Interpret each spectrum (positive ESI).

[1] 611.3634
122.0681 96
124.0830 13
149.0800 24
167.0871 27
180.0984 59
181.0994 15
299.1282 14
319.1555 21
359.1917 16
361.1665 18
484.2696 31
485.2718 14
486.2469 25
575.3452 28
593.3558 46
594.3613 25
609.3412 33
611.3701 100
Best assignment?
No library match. No formula scored well. Neutral losses: H2O to 593.3558, 2 H2O to 575.3452. Elutes at 5.9 min.

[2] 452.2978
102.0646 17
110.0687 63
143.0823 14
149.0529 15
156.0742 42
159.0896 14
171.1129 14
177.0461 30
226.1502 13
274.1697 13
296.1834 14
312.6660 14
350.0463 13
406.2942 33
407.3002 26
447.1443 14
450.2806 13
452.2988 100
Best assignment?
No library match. No formula scored well. Neutral losses: CH2O2 to 406.2942. By mass alone: 102.0646 C3H8N3O+. Elutes at 5.8 min.

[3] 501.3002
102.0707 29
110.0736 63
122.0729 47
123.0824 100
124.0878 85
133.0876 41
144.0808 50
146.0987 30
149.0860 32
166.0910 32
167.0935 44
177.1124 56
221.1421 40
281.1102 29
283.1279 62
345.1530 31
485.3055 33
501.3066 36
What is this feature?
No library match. No formula scored well. By mass alone: 123.0824 C8H11O+. Elutes at 6.2 min.

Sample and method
Organism: Homo sapiens
Instrument: maXis
Study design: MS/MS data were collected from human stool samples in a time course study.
Method: maXis instrument, MS/MS
Material: stool
Title: Human Stool Study from Human Stool
Repository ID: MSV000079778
